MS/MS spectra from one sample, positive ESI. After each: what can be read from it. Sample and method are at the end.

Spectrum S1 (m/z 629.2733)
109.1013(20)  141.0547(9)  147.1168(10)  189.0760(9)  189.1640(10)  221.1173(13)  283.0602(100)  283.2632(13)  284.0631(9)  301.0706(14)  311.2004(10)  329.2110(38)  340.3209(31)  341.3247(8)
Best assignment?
Small ions: 147.1168 C11H15+, 141.0547 C7H9O3+, 109.1013 C8H13+. No formula scored well. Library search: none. Eluted at 7.3 min.

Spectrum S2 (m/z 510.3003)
109.1013(19)[C8H13+]  135.1169(66)[C10H15+]  147.1169(35)[C11H15+]  159.1169(22)[C12H15+]  173.1326(23)[C13H17+]  216.0658(20)[C12H10NO3+]  232.0606(63)  281.2266(37)[C21H29+]  377.3203(100)  384.1957(47)[C26H26NO2+]  402.2063(20)[C26H28NO3+]  404.2592(21)[C27H34NO2+]  492.2899(49)[C34H38NO2+]  510.3003(64)[precursor]
Which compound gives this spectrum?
Ion formula probably C34H40NO3+. Another ion of the same compound would help confirm this. Eluted at 7.4 min.

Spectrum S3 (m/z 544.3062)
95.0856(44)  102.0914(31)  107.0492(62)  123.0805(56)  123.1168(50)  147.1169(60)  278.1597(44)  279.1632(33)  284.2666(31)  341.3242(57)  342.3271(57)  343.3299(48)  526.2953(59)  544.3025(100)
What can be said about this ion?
Losses from the precursor: H2O to 526.2953. Small ions: 147.1169 C11H15+, 123.1168 C9H15+, 123.0805 C8H11O+, 107.0492 C7H7O+, 102.0914 C5H12NO+, 95.0856 C7H11+. No formula scored well. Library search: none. Eluted at 7.4 min.

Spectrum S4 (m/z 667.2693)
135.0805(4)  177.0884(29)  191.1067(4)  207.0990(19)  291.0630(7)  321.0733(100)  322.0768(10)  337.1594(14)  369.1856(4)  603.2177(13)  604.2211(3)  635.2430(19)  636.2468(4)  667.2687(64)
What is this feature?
Losses from the precursor: CH4O to 635.2430. No formula scored well. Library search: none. Eluted at 7.4 min.

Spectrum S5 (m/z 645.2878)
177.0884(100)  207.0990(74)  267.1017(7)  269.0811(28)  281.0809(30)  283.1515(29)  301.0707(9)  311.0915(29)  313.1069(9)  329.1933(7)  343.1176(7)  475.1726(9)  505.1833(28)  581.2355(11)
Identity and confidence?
No formula scored well. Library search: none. Eluted at 7.4 min.

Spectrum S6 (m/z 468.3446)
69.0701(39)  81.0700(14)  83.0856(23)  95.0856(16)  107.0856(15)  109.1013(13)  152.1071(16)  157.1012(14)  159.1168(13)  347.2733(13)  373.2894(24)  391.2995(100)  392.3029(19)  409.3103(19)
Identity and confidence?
Small ions: 159.1168 C12H15+, 157.1012 C12H13+, 152.1071 C9H14NO+, 109.1013 C8H13+, 107.0856 C8H11+, 95.0856 C7H11+, 83.0856 C6H11+, 81.0700 C6H9+, 69.0701 C5H9+. No formula scored well. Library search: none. Eluted at 7.5 min.

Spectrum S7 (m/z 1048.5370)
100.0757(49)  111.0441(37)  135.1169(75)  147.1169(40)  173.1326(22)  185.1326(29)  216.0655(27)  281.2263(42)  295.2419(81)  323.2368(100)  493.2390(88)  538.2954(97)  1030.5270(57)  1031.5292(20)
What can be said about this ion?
Losses from the precursor: H2O to 1030.5270. Small ions: 173.1326 C13H17+, 147.1169 C11H15+, 135.1169 C10H15+, 111.0441 C6H7O2+, 100.0757 C5H10NO+. No formula scored well. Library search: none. Eluted at 7.5 min.

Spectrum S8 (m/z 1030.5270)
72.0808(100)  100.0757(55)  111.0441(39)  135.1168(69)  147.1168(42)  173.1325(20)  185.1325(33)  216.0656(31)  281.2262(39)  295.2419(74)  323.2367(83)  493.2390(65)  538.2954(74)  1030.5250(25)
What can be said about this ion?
Small ions: 173.1325 C13H17+, 147.1168 C11H15+, 135.1168 C10H15+, 111.0441 C6H7O2+, 100.0757 C5H10NO+, 72.0808 C4H10N+. No formula scored well. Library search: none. Eluted at 7.5 min.

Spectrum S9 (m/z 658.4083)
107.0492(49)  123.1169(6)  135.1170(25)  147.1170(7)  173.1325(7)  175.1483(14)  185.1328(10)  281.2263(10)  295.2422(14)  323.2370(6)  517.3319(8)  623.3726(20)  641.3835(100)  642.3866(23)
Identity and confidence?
Losses from the precursor: H2O + NH3 to 623.3726. Small ions: 173.1325 C13H17+, 147.1170 C11H15+, 135.1170 C10H15+, 123.1169 C9H15+, 107.0492 C7H7O+. Ranked ion formulas (unconfirmed): C41H56NO6+, score 0.22. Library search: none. Eluted at 7.6 min.

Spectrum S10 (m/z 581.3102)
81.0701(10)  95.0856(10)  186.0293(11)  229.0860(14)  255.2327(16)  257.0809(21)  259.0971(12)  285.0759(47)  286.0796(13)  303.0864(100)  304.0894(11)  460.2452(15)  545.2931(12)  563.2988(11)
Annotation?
Losses from the precursor: H2O to 563.2988. Small ions: 95.0856 C7H11+, 81.0701 C6H9+. No formula scored well. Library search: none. Eluted at 7.6 min.

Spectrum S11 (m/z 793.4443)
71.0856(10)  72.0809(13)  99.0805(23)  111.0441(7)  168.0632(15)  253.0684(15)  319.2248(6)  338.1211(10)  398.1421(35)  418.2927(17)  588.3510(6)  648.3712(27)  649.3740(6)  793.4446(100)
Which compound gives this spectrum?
Small ions: 111.0441 C6H7O2+, 99.0805 C6H11O+, 72.0809 C4H10N+, 71.0856 C5H11+. No formula scored well. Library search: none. Eluted at 7.6 min.

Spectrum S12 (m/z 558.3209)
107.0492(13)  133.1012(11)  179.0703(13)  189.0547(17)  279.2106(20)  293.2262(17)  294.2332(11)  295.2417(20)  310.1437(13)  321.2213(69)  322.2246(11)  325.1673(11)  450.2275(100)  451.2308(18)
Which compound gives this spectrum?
Small ions: 133.1012 C10H13+, 107.0492 C7H7O+. Ranked ion formulas (unconfirmed): C35H44NO5+, score 0.36. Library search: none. Eluted at 7.7 min.

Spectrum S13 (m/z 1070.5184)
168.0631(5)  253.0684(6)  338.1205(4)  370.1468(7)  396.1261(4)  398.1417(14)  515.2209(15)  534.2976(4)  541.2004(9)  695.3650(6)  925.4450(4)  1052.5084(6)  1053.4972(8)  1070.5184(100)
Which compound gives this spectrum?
Losses from the precursor: H2O to 1052.5084. No formula scored well. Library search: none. Eluted at 7.7 min.

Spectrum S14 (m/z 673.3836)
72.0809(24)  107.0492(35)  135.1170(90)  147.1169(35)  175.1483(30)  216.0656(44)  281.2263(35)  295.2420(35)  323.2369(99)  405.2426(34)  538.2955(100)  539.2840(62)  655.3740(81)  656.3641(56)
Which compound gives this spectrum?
Losses from the precursor: H2O to 655.3740. Ranked ion formulas (unconfirmed): C40H53N2O7+, score 0.52; C33H58N2O10P+, score 0.16. If right, neutral C40H52N2O7, [M+H]+. Assuming C40H53N2O7+: fragment formulas: 655.3740 C40H51N2O6+, 538.2955 C35H40NO4+, 405.2426 C27H33O3+, 323.2369 C23H31O+, 295.2420 C22H31+, 281.2263 C21H29+, 216.0656 C12H10NO3+, 175.1483 C13H19+, 147.1169 C11H15+, 135.1170 C10H15+, 107.0492 C7H7O+, 72.0809 C4H10N+. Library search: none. Eluted at 7.7 min.

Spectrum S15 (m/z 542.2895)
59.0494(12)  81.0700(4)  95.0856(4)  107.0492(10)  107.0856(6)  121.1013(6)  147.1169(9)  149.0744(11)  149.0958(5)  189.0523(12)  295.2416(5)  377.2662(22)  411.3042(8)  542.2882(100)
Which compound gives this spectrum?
Small ions: 149.0958 C10H13O+, 147.1169 C11H15+, 121.1013 C9H13+, 107.0856 C8H11+, 107.0492 C7H7O+, 95.0856 C7H11+, 81.0700 C6H9+, 59.0494 C3H7O+. No formula scored well. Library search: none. Eluted at 7.8 min.

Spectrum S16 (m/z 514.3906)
62.0603(15)[C2H8NO+]  73.0285(43)[C3H5O2+]  81.0699(15)[C6H9+]  88.0393(19)[C3H6NO2+]  102.0915(35)[C5H12NO+]  116.0343(14)[C4H6NO3+]  123.1169(16)[C9H15+]  134.0449(69)[C4H8NO4+]  311.2947(22)[C20H39O2+]  312.2982(39)  368.3523(32)[C23H46NO2+]  369.3555(100)  370.3586(19)  381.3517(11)[C28H45+]
Annotation?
Ion formula probably C32H52NO4+. This scan alone may not settle the call. Eluted at 7.9 min.

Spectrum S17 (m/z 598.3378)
67.0544(5)[C5H7+]  81.0700(7)[C6H9+]  93.0700(5)[C7H9+]  95.0856(6)[C7H11+]  229.0862(8)[C14H13O3+]  257.0807(7)[C15H13O4+]  259.0967(8)[C15H15O4+]  269.0812(5)[C16H13O4+]  273.0760(100)[C15H13O5+]  274.0790(9)  283.0603(13)[C16H11O5+]  285.0757(17)[C16H13O5+]  303.0864(71)[C16H15O6+]  304.0898(7)
What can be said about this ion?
Ion formula probably C34H48NO8+. Eluted at 8.0 min.

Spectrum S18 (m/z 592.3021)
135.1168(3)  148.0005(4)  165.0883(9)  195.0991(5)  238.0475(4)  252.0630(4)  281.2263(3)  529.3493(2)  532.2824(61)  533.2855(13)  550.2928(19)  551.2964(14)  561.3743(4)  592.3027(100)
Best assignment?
Ion formula probably C33H42N3O7+. Eluted at 8.1 min.

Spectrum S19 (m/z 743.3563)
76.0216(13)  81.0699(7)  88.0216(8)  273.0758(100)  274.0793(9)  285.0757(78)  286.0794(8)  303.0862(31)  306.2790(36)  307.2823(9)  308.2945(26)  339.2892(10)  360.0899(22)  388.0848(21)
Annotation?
Small ions: 81.0699 C6H9+. No formula scored well. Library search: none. Eluted at 8.1 min.

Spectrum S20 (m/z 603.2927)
151.0391(4)[C8H7O3+]  269.0809(53)[C16H13O4+]  270.0844(5)  291.0628(100)[C16H12NaO4+]  292.0661(9)  332.0894(4)  603.2928(64)[precursor]
What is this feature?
Ion formula probably C34H44NaO8+. Eluted at 8.2 min.

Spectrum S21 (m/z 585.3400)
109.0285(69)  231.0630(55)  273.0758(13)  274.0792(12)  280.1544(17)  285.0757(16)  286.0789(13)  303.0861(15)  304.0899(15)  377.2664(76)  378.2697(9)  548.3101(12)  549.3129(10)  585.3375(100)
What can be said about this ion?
Small ions: 109.0285 C6H5O2+. No formula scored well. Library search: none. Eluted at 8.3 min.

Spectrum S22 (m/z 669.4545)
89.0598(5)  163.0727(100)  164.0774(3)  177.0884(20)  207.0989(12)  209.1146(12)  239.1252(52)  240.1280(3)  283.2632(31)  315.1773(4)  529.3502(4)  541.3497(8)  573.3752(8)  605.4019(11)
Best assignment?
No formula scored well. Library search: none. Eluted at 8.3 min.

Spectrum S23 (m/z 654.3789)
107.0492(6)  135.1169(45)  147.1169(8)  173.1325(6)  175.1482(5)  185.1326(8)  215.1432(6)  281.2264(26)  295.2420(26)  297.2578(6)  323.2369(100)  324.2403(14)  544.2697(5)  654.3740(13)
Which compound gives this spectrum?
Ranked ion formulas (unconfirmed): C41H52NO6+, score 0.84. Assuming C41H52NO6+: peaks explained: 544.2697 C33H38NO6+, 323.2369 C23H31O+, 297.2578 C22H33+, 295.2420 C22H31+, 281.2264 C21H29+, 215.1432 C15H19O+, 185.1326 C14H17+, 175.1482 C13H19+, 173.1325 C13H17+, 147.1169 C11H15+, 135.1169 C10H15+, 107.0492 C7H7O+. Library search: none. Eluted at 8.4 min.

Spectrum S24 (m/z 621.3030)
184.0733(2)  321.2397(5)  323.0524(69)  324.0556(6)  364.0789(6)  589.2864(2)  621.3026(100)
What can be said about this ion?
Ranked ion formulas (unconfirmed): C34H46NaO9+, score 0.67. If right, neutral C34H46O9, [M+Na]+. Assuming C34H46NaO9+: peaks explained: 323.0524 C16H12NaO6+, 321.2397 C18H34NaO3+. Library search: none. Eluted at 8.4 min.

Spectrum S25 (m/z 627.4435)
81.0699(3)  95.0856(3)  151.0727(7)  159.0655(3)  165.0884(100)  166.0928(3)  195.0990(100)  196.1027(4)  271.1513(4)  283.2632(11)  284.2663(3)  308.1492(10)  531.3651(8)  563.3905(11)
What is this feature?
No formula scored well. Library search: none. Eluted at 8.5 min.

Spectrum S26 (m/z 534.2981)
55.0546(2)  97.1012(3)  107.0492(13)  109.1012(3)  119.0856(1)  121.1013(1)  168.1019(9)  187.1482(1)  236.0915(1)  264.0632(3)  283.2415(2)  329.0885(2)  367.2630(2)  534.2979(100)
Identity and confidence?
Ranked ion formulas (unconfirmed): C29H45NO6P+, score 0.60. If right, neutral C29H44NO6P, [M+H]+. Assuming C29H45NO6P+: assigned ions: 367.2630 C25H35O2+, 283.2415 C21H31+, 264.0632 C9H15NO6P+, 187.1482 C14H19+, 168.1019 C9H14NO2+, 121.1013 C9H13+, 119.0856 C9H11+, 109.1012 C8H13+, 107.0492 C7H7O+, 97.1012 C7H13+, 55.0546 C4H7+. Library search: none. Eluted at 8.5 min.

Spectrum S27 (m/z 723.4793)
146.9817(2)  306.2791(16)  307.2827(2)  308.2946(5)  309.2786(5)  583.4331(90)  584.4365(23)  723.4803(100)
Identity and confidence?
Ranked ion formulas (unconfirmed): C39H67N2O10+, score 0.45. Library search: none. Eluted at 8.5 min.

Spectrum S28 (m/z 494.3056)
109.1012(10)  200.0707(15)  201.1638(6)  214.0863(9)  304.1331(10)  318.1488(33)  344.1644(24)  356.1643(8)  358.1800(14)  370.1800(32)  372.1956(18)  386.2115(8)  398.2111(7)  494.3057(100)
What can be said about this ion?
Ranked ion formulas (unconfirmed): C34H40NO2+, score 0.78. Assuming C34H40NO2+: assigned ions: 398.2111 C27H28NO2+, 386.2115 C26H28NO2+, 372.1956 C25H26NO2+, 370.1800 C25H24NO2+, 358.1800 C24H24NO2+, 356.1643 C24H22NO2+, 344.1644 C23H22NO2+, 318.1488 C21H20NO2+, 304.1331 C20H18NO2+, 214.0863 C13H12NO2+, 201.1638 C15H21+, 200.0707 C12H10NO2+, 109.1012 C8H13+. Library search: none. Eluted at 8.6 min.

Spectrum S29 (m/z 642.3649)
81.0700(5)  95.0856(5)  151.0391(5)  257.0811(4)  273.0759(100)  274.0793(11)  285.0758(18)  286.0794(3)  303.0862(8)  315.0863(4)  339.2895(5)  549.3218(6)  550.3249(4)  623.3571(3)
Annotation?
Small ions: 95.0856 C7H11+, 81.0700 C6H9+. No formula scored well. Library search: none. Eluted at 8.6 min.

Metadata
Organism: Alternaria
Acquired on: Q Exactive
Study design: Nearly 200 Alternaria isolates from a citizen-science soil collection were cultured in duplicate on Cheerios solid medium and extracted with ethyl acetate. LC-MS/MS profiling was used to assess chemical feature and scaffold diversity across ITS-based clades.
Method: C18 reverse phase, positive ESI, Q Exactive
Time: 3 weeks
Material: fungal culture extract
Extract: ethyl acetate
Study: Chemical and Genetic Fungal Diversity
Repository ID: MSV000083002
